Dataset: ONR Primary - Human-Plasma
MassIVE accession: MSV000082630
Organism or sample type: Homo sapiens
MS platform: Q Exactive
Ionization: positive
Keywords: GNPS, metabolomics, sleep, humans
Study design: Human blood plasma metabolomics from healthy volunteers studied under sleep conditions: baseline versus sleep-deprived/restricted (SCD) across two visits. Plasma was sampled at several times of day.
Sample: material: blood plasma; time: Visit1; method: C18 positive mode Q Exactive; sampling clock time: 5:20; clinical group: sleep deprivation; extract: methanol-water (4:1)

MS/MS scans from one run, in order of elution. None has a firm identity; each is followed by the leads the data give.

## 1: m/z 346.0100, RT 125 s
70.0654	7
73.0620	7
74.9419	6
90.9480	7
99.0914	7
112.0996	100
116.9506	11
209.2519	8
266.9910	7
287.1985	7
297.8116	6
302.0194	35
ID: Neutral losses: CO2 to 302.0194. By mass alone: 99.0914 C5H11N2+, 70.0654 C4H8N+.

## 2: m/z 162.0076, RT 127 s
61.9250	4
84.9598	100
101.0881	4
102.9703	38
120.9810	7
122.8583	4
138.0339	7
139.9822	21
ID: Reads as inorganic or metal-containing ion.

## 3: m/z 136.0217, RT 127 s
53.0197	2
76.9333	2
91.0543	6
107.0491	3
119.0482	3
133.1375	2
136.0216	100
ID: Reads as inorganic or metal-containing ion. A better scan would help confirm this.

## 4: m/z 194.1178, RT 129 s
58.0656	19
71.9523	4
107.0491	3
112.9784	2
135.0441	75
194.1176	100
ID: [M]+ of C11H16NO2; a weak lead is (4-carboxyphenyl)methyl-trimethylazanium, C[N+](C)(C)Cc1ccc(C(=O)O)cc1 or something close to it.
Peaks:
  m/z 58.0656 C3H8N+
  m/z 107.0491 C7H7O+
  m/z 135.0441 C8H7O2+
  m/z 194.1176 precursor
Possible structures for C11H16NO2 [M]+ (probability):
  (4-carboxyphenyl)methyl-trimethylazanium, C[N+](C)(C)Cc1ccc(C(=O)O)cc1, p=0.40
  (3-carboxyphenyl)methyl-trimethylazanium, C[N+](C)(C)Cc1cccc(C(=O)O)c1, p=0.06
  none of these, p=0.54

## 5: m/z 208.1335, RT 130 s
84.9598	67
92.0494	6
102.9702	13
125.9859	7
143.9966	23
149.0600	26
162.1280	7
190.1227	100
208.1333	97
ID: The ion is C12H18NO2+. A better scan would help confirm this.
Peaks:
  m/z 92.0494 C6H6N+
  m/z 149.0600 C9H9O2+
  m/z 162.1280 C11H16N+
  m/z 190.1227 C12H16NO+
  m/z 208.1333 precursor

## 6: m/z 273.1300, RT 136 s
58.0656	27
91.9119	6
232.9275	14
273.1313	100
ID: Reads as inorganic or metal-containing ion. A better scan would help confirm this.

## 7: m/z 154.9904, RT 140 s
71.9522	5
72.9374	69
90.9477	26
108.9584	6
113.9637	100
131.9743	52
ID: Reads as inorganic or metal-containing ion.

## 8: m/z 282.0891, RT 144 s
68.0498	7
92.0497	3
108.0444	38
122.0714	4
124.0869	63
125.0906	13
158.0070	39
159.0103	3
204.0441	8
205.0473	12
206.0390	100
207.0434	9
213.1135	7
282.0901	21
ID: By mass alone: 124.0869 C6H10N3+, 108.0444 C6H6NO+, 68.0498 C4H6N+.

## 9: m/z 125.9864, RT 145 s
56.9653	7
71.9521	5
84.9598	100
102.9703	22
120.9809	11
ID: Probably not a sample metabolite as such: calcium adduct ion, CaC3H4NO2+.

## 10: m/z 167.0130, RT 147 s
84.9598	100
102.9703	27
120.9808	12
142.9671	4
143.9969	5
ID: Probably not a sample metabolite as such: calcium adduct ion, CaC5H7N2O2+.

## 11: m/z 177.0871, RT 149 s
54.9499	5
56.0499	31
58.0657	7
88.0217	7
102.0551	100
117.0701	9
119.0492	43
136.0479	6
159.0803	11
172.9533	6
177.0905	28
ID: Tentatively Ethylenediaminediacetic acid, O=C(O)CNCCNCC(=O)O (C6H12N2O4, [M+H]+).
Peaks:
  m/z 56.0499 C3H6N+
  m/z 58.0657 C3H8N+
  m/z 102.0551 C4H8NO2+
Possible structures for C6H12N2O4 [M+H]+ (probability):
  Ethylenediaminediacetic acid, O=C(O)CNCCNCC(=O)O, p=0.69
  2-[2-aminoethyl(carboxymethyl)amino]acetic acid, NCCN(CC(=O)O)CC(=O)O, p=0.11
  none of these, p=0.20

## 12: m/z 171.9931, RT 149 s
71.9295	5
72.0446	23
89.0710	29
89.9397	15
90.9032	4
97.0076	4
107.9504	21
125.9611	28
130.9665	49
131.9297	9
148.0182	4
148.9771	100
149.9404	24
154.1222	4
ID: Reads as inorganic or metal-containing ion.

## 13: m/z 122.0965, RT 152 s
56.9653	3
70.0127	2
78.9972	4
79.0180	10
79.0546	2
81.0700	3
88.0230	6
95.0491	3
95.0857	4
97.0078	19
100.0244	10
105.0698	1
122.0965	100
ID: The ion is C8H12N+. A better scan would help confirm this.

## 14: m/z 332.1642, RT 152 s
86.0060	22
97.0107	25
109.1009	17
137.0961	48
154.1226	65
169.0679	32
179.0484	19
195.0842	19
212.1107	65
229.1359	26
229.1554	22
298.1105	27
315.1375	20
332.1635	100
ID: Neutral losses: NH3 to 315.1375. Tentative formulas, best first: C14H26N3O4S+ (score 0.68, explains 89%). If right, neutral C14H25N3O4S, [M+H]+. Under C14H26N3O4S+: main product ions: 315.1375 C14H23N2O4S+, 229.1554 C11H21N2O3+, 212.1107 C11H18NOS+, 195.0842 C11H15OS+, 169.0679 C9H13OS+, 154.1226 C9H16NO+, 137.0961 C9H13O+, 109.1009 C8H13+, 97.0107 C5H5S+, 86.0060 C3H4NS+.

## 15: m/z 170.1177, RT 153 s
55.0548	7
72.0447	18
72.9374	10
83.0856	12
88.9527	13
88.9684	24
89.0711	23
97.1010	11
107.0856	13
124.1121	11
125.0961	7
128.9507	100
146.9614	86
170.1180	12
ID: The ion is C9H16NO2+. Some main peaks are unassigned, so the spectrum may be mixed.

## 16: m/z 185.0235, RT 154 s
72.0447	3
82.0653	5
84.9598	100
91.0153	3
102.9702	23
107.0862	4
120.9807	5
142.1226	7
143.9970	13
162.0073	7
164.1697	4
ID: Probably not a sample metabolite as such: calcium adduct ion, CaC5H9N2O3+.

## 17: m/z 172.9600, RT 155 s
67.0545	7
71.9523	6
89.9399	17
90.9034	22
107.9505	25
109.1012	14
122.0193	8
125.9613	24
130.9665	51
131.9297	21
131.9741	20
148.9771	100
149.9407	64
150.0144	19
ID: Reads as inorganic or metal-containing ion.

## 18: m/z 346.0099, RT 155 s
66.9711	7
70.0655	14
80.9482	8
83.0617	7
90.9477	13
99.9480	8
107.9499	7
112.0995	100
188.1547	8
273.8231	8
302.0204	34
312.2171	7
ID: Neutral losses: CO2 to 302.0204. By mass alone: 70.0655 C4H8N+.

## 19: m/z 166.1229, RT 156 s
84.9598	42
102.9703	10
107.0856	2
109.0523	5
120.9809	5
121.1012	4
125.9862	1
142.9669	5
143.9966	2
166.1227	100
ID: Tentative composition C10H16NO+.

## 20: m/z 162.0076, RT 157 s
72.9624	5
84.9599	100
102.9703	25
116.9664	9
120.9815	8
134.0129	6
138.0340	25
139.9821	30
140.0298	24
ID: Reads as inorganic or metal-containing ion.

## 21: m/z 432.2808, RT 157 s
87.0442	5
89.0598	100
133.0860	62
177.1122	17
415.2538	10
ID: [M+NH4]+ of C18H38O10, probably Nonaethylene glycol, OCCOCCOCCOCCOCCOCCOCCOCCOCCO.
Peaks:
  m/z 87.0442 C4H7O2+
  m/z 89.0598 C4H9O2+
  m/z 133.0860 C6H13O3+
  m/z 177.1122 C8H17O4+
  m/z 415.2538 C18H39O10+
Possible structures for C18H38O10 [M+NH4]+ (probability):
  Nonaethylene glycol, OCCOCCOCCOCCOCCOCCOCCOCCOCCO, p=0.88
  none of these, p=0.12

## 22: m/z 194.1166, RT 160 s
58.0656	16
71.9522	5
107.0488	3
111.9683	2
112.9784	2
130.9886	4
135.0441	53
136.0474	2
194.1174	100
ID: C11H16NO2+; most likely C11H16NO2 as [M]+. No structure assigned.
Peaks:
  m/z 58.0656 C3H8N+
  m/z 107.0488 C7H7O+
  m/z 135.0441 C8H7O2+
  m/z 194.1174 precursor
Possible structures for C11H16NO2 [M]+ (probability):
  (4-carboxyphenyl)methyl-trimethylazanium, C[N+](C)(C)Cc1ccc(C(=O)O)cc1, p=0.48
  (3-carboxyphenyl)methyl-trimethylazanium, C[N+](C)(C)Cc1cccc(C(=O)O)c1, p=0.03
  none of these, p=0.49

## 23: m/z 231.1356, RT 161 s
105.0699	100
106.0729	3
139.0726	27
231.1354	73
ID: Tentatively 2-N-[(2-methylphenyl)methyl]-1,3,5-triazine-2,4,6-triamine, Cc1ccccc1CNc1nc(N)nc(N)n1 (C11H14N6, [M+H]+). Likely class: Benzene and substituted derivatives.
Possible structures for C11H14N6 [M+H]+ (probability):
  2-N-[(2-methylphenyl)methyl]-1,3,5-triazine-2,4,6-triamine, Cc1ccccc1CNc1nc(N)nc(N)n1, p=0.51
  2-N-[(4-methylphenyl)methyl]-1,3,5-triazine-2,4,6-triamine, Cc1ccc(CNc2nc(N)nc(N)n2)cc1, p=0.04
  none of these, p=0.45

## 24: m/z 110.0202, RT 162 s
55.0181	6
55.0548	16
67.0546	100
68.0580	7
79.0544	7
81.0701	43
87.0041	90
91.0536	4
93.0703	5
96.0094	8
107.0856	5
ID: Probably not a sample metabolite as such: magnesium adduct ion, MgC2H4N3O+. A better scan would help confirm this.

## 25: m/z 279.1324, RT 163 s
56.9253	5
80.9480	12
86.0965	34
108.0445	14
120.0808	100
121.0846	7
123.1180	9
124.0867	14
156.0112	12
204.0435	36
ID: By mass alone: 124.0867 C6H10N3+, 120.0808 C8H10N+, 108.0445 C6H6NO+, 86.0965 C5H12N+.

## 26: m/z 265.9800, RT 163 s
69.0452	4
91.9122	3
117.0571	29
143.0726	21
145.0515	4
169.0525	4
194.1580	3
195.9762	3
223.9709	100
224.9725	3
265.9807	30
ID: C11H9BrNO2+; most likely C11H8BrNO2 as [M+H]+. No structure assigned.
Peaks:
  m/z 117.0571 C8H7N+•
  m/z 143.0726 C10H9N+•
  m/z 223.9709 C9H7BrNO+
  m/z 265.9807 precursor

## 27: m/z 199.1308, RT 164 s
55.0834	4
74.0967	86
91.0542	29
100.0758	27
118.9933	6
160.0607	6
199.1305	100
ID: Tentative composition C14H16N+. What was isolated is the M+1 isotope of that ion.

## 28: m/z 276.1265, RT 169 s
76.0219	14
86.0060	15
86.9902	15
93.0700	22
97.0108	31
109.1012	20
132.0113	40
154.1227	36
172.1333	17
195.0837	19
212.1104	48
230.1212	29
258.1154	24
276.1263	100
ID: Tentatively 2-(7-carboxyheptyl)-1,3-thiazolidine-4-carboxylic acid, O=C(O)CCCCCCCC1NC(C(=O)O)CS1 (C12H21NO4S, [M+H]+). Likely class: Carboxylic acids and derivatives.
Peaks:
  m/z 76.0219 C2H6NS+
  m/z 86.0060 C3H4NS+
  m/z 86.9902 C3H3OS+
  m/z 93.0700 C7H9+
  m/z 97.0108 C5H5S+
  m/z 109.1012 C8H13+
  m/z 132.0113 C4H6NO2S+
  m/z 154.1227 C9H16NO+
  m/z 172.1333 C9H18NO2+
  m/z 195.0837 C11H15OS+
  m/z 212.1104 C11H18NOS+
  m/z 230.1212 C11H20NO2S+
  m/z 258.1154 C12H20NO3S+
  m/z 276.1263 precursor
Possible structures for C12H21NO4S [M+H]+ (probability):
  2-(7-carboxyheptyl)-1,3-thiazolidine-4-carboxylic acid, O=C(O)CCCCCCCC1NC(C(=O)O)CS1, p=0.68
  none of these, p=0.32

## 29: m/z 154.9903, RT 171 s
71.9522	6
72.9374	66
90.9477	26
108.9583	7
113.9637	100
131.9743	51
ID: Reads as inorganic or metal-containing ion.
